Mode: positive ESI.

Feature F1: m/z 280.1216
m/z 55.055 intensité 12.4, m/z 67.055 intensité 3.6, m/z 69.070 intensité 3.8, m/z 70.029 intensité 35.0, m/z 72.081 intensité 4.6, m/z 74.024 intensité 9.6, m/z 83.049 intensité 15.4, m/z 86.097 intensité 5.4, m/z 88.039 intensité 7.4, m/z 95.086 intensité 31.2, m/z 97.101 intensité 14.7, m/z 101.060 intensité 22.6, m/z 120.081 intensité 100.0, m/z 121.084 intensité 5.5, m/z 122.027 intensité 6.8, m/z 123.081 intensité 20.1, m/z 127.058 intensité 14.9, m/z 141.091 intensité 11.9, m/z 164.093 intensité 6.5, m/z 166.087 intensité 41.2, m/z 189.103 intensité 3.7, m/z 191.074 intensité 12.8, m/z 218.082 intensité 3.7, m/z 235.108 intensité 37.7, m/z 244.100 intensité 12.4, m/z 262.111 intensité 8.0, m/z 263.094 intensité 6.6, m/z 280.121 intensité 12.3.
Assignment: Best ion formula, uncertain: C11H22NO5S+. RT = 1.2 min.
Peak assignments: 55.055 C4H7+ | 70.029 C3H4NO+ | 72.081 C4H10N+ | 74.024 C2H4NO2+ | 83.049 C5H7O+ (C6H15NO4S lost) | 86.097 C5H12N+ (C6H10O5S lost) | 88.039 C3H6NO2+ (C8H16O3S lost) | 95.086 C7H11+ (C4H11NO5S lost) | 97.101 C7H13+ (C4H9NO5S lost) | 101.060 C5H9O2+ (C6H13NO3S lost) | 120.081 C8H10N+ (C3H12O5S lost) | 122.027 C3H8NO2S+ (C8H14O3 lost) | 123.081 C8H11O+ (C3H11NO4S lost) | 127.058 C7H11S+ (C4H11NO5 lost) | 141.091 C8H13O2+ (C3H9NO3S lost) | 166.087 C9H12NO2+ (C2H10O3S lost) | 191.074 C8H15O3S+ (C3H7NO2 lost) | 244.100 C11H18NO3S+ (2 H2O lost) | 262.111 C11H20NO4S+ (H2O lost) | 280.121 C11H22NO5S+ precursor

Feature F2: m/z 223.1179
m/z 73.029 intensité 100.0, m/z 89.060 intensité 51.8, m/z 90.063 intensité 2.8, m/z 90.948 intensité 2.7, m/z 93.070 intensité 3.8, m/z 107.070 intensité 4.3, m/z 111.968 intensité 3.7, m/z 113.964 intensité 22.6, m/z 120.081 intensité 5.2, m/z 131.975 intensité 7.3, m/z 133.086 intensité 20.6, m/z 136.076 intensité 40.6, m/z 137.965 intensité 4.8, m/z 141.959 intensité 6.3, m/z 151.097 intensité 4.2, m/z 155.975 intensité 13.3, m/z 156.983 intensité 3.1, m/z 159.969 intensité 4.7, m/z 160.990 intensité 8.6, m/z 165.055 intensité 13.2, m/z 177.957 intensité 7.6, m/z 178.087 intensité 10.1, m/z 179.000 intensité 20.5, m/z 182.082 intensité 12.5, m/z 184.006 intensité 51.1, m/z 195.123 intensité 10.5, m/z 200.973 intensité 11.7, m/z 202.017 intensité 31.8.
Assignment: Tentatively 2-[2-[2-(2-hydroxyethoxy)ethoxy]ethoxy]ethyl formate, O=COCCOCCOCCOCCO (C9H18O6, [M+H]+). Much of the strong signal is not assigned to this ion. RT = 1.2 min

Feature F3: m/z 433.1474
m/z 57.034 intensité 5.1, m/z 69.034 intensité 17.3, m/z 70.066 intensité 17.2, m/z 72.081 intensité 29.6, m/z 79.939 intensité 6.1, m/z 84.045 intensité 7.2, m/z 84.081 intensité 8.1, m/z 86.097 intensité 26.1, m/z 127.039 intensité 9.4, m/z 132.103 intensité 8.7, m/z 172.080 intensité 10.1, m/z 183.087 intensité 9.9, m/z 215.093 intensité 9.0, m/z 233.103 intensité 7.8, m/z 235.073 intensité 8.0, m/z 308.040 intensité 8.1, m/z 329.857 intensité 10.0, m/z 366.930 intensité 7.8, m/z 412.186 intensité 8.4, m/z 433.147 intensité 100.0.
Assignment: Fragments with one fitting formula: 132.103 C6H14NO2+, 127.039 C6H7O3+, 86.097 C5H12N+, 84.081 C5H10N+, 84.045 C4H6NO+, 72.081 C4H10N+, 70.066 C4H8N+, 69.034 C4H5O+, 57.034 C3H5O+. No formula scored well. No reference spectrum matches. RT = 1.3 min

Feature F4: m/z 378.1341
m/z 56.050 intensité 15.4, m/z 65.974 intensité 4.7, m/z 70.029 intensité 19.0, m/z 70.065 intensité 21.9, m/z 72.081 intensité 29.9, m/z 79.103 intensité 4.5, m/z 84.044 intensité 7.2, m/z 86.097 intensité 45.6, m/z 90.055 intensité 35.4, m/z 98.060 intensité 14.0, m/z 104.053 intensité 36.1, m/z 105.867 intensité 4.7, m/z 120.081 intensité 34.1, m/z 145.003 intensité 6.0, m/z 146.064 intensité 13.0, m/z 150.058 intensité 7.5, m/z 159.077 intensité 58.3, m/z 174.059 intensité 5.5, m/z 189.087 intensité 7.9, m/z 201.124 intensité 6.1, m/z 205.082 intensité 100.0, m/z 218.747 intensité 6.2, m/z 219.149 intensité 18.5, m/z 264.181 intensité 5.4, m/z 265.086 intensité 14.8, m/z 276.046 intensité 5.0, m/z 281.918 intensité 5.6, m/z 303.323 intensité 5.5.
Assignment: Fragments with one fitting formula: 159.077 C6H11N2O3+, 120.081 C8H10N+, 98.060 C5H8NO+, 90.055 C3H8NO2+, 86.097 C5H12N+, 84.044 C4H6NO+, 72.081 C4H10N+, 70.065 C4H8N+, 70.029 C3H4NO+, 56.050 C3H6N+. No formula scored well. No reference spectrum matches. RT = 1.4 min

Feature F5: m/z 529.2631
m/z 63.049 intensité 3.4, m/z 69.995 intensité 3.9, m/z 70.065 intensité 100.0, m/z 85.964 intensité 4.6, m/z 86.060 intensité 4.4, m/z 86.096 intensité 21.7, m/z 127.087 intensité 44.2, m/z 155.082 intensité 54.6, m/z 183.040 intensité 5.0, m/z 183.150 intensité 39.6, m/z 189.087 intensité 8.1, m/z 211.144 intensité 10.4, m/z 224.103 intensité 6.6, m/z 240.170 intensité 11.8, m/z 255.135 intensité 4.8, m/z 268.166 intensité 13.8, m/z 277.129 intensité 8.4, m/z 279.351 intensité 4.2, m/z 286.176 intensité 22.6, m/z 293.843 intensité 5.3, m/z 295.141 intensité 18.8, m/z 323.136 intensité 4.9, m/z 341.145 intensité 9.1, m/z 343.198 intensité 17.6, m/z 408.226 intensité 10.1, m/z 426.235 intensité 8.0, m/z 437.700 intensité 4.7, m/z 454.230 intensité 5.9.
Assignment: Best ion formula, uncertain: C22H37N6O9+. RT = 1.5 min.
Peak assignments: 70.065 C4H8N+ | 86.060 C4H8NO+ | 86.096 C5H12N+ | 127.087 C6H11N2O+ | 155.082 C7H11N2O2+ | 183.040 C7H7N2O4+ | 183.150 C10H19N2O+ | 189.087 C7H13N2O4+ | 211.144 C11H19N2O2+ | 224.103 C10H14N3O3+ | 240.170 C12H22N3O2+ | 268.166 C13H22N3O3+ | 286.176 C13H24N3O4+ | 295.141 C13H19N4O4+ | 323.136 C14H19N4O5+ | 341.145 C14H21N4O6+ (C8H16N2O3 lost) | 343.198 C15H27N4O5+ (C7H10N2O4 lost) | 408.226 C19H30N5O5+ (C3H7NO4 lost) | 426.235 C19H32N5O6+ (C3H5NO3 lost) | 454.230 C20H32N5O7+ (C2H5NO2 lost)

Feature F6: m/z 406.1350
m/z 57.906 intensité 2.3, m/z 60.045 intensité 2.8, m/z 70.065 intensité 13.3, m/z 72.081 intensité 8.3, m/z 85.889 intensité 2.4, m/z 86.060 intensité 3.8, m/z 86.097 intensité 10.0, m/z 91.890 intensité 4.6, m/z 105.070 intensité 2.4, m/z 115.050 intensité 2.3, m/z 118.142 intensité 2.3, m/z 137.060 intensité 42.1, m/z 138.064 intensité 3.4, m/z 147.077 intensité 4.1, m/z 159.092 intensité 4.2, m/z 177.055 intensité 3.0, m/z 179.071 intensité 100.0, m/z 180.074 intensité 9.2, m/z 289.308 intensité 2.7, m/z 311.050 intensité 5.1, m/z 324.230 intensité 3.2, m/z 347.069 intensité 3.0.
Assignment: Fragments with one fitting formula: 137.060 C8H9O2+, 86.097 C5H12N+, 72.081 C4H10N+, 70.065 C4H8N+. No formula scored well. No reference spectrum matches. RT = 1.8 min

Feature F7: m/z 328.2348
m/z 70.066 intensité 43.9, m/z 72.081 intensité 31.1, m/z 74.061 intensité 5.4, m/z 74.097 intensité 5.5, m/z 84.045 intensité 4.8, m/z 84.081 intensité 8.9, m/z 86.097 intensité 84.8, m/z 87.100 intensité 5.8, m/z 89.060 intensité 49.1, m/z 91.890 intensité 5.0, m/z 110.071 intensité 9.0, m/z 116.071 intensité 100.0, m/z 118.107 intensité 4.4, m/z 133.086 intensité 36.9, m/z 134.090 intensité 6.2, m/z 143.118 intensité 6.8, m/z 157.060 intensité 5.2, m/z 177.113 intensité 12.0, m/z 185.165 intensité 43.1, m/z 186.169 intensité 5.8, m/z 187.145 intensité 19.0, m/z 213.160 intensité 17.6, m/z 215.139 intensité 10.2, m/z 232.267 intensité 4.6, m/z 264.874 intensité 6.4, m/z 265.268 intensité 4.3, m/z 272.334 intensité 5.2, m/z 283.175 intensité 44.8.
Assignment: Fragments with one fitting formula: 143.118 C7H15N2O+, 116.071 C5H10NO2+, 110.071 C5H8N3+, 89.060 C4H9O2+, 86.097 C5H12N+, 84.081 C5H10N+, 74.097 C4H12N+, 74.061 C3H8NO+, 72.081 C4H10N+, 70.066 C4H8N+. Ranked ion formulas (unconfirmed): C15H30N5O3+ (score 0.30, explains 79%). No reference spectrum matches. RT = 1.9 min

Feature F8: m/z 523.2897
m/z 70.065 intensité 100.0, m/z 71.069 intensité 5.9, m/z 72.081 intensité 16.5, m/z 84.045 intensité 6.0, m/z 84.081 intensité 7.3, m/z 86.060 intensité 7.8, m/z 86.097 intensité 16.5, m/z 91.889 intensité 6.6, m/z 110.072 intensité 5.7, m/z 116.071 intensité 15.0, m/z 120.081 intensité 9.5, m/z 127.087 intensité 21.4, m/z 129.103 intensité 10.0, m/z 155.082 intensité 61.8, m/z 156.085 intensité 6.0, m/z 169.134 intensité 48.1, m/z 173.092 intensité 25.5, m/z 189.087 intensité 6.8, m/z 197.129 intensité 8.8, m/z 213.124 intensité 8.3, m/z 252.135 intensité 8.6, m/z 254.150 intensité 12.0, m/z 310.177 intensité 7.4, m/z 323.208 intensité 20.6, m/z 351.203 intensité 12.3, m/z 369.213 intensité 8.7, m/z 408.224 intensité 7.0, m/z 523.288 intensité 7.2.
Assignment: Fragments with one fitting formula: 173.092 C7H13N2O3+, 169.134 C9H17N2O+, 155.082 C7H11N2O2+, 129.103 C6H13N2O+, 127.087 C6H11N2O+, 120.081 C8H10N+, 116.071 C5H10NO2+, 110.072 C5H8N3+, 86.097 C5H12N+, 86.060 C4H8NO+, 84.081 C5H10N+, 84.045 C4H6NO+, 72.081 C4H10N+, 70.065 C4H8N+. No formula scored well. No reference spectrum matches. RT = 2.1 min

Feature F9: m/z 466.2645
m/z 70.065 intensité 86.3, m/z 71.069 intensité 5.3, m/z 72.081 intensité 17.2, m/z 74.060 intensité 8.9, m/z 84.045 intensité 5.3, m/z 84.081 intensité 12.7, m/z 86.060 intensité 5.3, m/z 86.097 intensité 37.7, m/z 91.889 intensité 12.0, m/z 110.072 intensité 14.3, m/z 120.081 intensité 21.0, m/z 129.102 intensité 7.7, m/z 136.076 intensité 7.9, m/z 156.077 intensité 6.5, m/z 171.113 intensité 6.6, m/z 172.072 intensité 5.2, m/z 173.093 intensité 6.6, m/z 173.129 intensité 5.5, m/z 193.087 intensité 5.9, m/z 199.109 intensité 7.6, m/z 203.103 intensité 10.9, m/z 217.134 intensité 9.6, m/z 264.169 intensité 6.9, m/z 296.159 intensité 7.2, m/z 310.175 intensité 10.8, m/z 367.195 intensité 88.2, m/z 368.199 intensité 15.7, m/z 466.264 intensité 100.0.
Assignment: C20H37N5NaO6+; most likely C20H37N5O6 as [M+Na]+. No structure assigned. RT = 2.1 min.
Peak assignments: 70.065 C4H8N+ | 72.081 C4H10N+ | 74.060 C3H8NO+ | 84.045 C4H6NO+ | 84.081 C5H10N+ | 86.060 C4H8NO+ | 86.097 C5H12N+ | 110.072 C5H8N3+ | 120.081 C8H10N+ | 129.102 C6H13N2O+ | 136.076 C8H10NO+ | 156.077 C6H10N3O2+ | 171.113 C8H15N2O2+ | 172.072 C6H10N3O3+ | 173.093 C7H13N2O3+ | 173.129 C8H17N2O2+ | 193.087 C11H13O3+ | 199.109 C9H15N2O3+ | 203.103 C8H15N2O4+ | 217.134 C13H17N2O+ | 264.169 C12H23N3NaO2+ | 296.159 C12H23N3NaO4+ (C8H14N2O2 lost) | 310.175 C13H25N3NaO4+ (C7H12N2O2 lost) | 367.195 C15H28N4NaO5+ (C5H9NO lost) | 466.264 C20H37N5NaO6+ precursor

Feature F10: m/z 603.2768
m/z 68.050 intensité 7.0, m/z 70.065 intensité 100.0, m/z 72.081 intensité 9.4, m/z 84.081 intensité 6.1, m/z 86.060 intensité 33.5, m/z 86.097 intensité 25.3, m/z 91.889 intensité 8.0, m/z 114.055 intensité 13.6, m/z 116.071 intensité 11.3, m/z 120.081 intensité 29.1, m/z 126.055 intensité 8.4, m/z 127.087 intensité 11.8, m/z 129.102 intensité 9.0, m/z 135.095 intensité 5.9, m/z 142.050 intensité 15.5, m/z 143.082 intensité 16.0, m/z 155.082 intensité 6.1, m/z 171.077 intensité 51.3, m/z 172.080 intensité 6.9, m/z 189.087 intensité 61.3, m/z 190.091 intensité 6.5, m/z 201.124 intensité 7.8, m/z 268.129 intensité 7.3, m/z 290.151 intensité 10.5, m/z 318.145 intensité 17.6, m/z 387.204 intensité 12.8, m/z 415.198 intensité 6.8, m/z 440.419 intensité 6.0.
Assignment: Fragments with one fitting formula: 171.077 C7H11N2O3+, 155.082 C7H11N2O2+, 143.082 C6H11N2O2+, 142.050 C6H8NO3+, 129.102 C6H13N2O+, 127.087 C6H11N2O+, 126.055 C6H8NO2+, 120.081 C8H10N+, 116.071 C5H10NO2+, 114.055 C5H8NO2+, 86.097 C5H12N+, 86.060 C4H8NO+, 84.081 C5H10N+, 72.081 C4H10N+, 70.065 C4H8N+, 68.050 C4H6N+. No formula scored well. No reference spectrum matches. RT = 2.2 min

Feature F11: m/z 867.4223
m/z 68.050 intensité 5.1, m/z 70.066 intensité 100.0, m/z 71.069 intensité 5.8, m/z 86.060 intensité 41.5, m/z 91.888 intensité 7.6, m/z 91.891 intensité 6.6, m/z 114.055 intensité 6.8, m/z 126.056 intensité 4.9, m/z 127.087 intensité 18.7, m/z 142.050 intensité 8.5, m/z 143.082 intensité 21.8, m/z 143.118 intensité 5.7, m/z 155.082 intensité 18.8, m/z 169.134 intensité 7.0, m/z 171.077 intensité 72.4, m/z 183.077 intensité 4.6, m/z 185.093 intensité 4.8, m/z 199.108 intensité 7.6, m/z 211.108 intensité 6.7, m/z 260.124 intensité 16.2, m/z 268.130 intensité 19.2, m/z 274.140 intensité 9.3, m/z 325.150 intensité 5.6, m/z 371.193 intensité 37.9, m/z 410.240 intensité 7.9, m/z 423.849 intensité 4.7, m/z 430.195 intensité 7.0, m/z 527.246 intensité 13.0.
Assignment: Best ion formula, uncertain: C40H60N8NaO12+. This ion alone may not settle the call. RT = 2.2 min.
Peak assignments: 68.050 C4H6N+ | 70.066 C4H8N+ | 86.060 C4H8NO+ | 114.055 C5H8NO2+ | 126.056 C6H8NO2+ | 127.087 C6H11N2O+ | 142.050 C6H8NO3+ | 143.082 C6H11N2O2+ | 143.118 C7H15N2O+ | 155.082 C7H11N2O2+ | 169.134 C9H17N2O+ | 171.077 C7H11N2O3+ | 183.077 C8H11N2O3+ | 185.093 C8H13N2O3+ | 199.108 C9H15N2O3+ | 211.108 C10H15N2O3+ | 268.130 C12H18N3O4+ | 274.140 C11H20N3O5+

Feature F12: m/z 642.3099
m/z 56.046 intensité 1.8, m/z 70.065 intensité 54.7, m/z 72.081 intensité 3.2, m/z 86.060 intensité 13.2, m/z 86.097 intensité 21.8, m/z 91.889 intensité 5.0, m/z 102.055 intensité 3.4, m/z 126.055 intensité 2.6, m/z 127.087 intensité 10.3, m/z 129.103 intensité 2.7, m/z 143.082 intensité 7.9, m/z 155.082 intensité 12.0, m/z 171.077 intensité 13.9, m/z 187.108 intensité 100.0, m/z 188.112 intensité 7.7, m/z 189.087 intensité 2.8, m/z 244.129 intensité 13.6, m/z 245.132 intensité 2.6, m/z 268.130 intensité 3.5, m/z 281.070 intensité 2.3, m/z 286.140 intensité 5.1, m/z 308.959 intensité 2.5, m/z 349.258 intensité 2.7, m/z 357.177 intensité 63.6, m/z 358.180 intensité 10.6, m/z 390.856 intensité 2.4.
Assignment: C27H44N7O11+; most likely C27H43N7O11 as [M+H]+. No structure assigned. RT = 2.2 min.
Peak assignments: 70.065 C4H8N+ | 86.060 C4H8NO+ | 86.097 C5H12N+ | 127.087 C6H11N2O+ | 143.082 C6H11N2O2+ | 155.082 C7H11N2O2+ | 171.077 C7H11N2O3+ | 187.108 C8H15N2O3+ | 244.129 C10H18N3O4+ | 286.140 C12H20N3O5+

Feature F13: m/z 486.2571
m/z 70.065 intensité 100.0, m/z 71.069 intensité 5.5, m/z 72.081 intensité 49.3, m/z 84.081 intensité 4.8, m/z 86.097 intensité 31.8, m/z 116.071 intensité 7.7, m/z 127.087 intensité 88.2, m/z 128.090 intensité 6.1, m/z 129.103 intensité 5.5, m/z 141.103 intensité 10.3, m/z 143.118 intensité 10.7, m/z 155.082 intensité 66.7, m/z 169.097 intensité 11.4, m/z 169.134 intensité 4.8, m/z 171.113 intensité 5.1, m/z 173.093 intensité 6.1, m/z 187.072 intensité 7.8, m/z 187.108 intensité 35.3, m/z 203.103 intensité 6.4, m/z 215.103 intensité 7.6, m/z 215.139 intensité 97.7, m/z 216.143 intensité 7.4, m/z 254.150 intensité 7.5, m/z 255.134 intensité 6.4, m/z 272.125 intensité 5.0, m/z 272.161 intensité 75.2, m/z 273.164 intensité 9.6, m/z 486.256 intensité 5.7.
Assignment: Fragments with one fitting formula: 173.093 C7H13N2O3+, 171.113 C8H15N2O2+, 169.097 C8H13N2O2+, 155.082 C7H11N2O2+, 143.118 C7H15N2O+, 141.103 C7H13N2O+, 129.103 C6H13N2O+, 127.087 C6H11N2O+, 116.071 C5H10NO2+, 86.097 C5H12N+, 72.081 C4H10N+, 70.065 C4H8N+. No formula scored well. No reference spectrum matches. RT = 2.3 min

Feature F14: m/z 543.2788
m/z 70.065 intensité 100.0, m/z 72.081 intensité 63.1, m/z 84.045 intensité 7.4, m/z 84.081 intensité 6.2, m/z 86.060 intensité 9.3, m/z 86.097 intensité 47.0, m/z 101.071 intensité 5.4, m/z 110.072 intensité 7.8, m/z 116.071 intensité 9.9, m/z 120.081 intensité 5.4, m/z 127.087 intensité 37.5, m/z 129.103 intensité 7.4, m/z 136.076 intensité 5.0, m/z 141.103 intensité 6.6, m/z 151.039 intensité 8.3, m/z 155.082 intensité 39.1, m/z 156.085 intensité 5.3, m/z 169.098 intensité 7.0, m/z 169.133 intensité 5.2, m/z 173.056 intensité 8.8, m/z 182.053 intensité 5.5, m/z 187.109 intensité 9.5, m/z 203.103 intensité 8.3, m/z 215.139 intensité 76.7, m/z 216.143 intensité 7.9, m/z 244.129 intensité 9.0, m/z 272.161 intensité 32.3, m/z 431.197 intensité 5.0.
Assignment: Best ion formula, uncertain: C23H39N6O9+. This ion alone may not settle the call. RT = 2.3 min.
Peak assignments: 70.065 C4H8N+ | 72.081 C4H10N+ | 84.045 C4H6NO+ | 84.081 C5H10N+ | 86.060 C4H8NO+ | 86.097 C5H12N+ | 101.071 C4H9N2O+ | 110.072 C5H8N3+ | 116.071 C5H10NO2+ | 120.081 C8H10N+ | 127.087 C6H11N2O+ | 129.103 C6H13N2O+ | 136.076 C8H10NO+ | 141.103 C7H13N2O+ | 151.039 C8H7O3+ | 155.082 C7H11N2O2+ | 169.098 C8H13N2O2+ | 169.133 C9H17N2O+ | 173.056 C6H9N2O4+ | 187.109 C8H15N2O3+ | 203.103 C8H15N2O4+ | 215.139 C10H19N2O3+ | 244.129 C10H18N3O4+ | 272.161 C12H22N3O4+

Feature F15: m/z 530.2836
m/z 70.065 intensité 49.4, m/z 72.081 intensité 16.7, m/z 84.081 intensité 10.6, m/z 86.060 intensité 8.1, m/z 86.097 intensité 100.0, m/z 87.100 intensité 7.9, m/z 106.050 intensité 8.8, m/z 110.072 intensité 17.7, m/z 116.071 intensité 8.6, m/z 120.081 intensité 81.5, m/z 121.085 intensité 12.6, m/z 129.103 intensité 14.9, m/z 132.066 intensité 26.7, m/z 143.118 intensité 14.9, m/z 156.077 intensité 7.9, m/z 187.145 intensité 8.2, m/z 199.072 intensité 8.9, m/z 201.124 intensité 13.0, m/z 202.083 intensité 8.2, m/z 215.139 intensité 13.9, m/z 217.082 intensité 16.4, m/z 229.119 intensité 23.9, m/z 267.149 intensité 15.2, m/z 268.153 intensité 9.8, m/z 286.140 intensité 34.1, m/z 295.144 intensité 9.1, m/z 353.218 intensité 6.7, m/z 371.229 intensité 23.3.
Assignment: Fragments with one fitting formula: 156.077 C6H10N3O2+, 143.118 C7H15N2O+, 132.066 C5H10NO3+, 129.103 C6H13N2O+, 120.081 C8H10N+, 116.071 C5H10NO2+, 110.072 C5H8N3+, 106.050 C3H8NO3+, 86.097 C5H12N+, 86.060 C4H8NO+, 84.081 C5H10N+, 72.081 C4H10N+, 70.065 C4H8N+. No formula scored well. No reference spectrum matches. RT = 2.4 min

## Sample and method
Organism: Homo sapiens
MS platform: Q Exactive
Preparation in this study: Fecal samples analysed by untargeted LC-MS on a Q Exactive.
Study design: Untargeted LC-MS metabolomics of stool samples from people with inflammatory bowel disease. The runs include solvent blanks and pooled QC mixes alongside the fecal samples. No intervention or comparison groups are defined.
Clinical group: inflammatory bowel disease
Material: feces
Dataset: IBD Stool Samples Metabolomics
Accession: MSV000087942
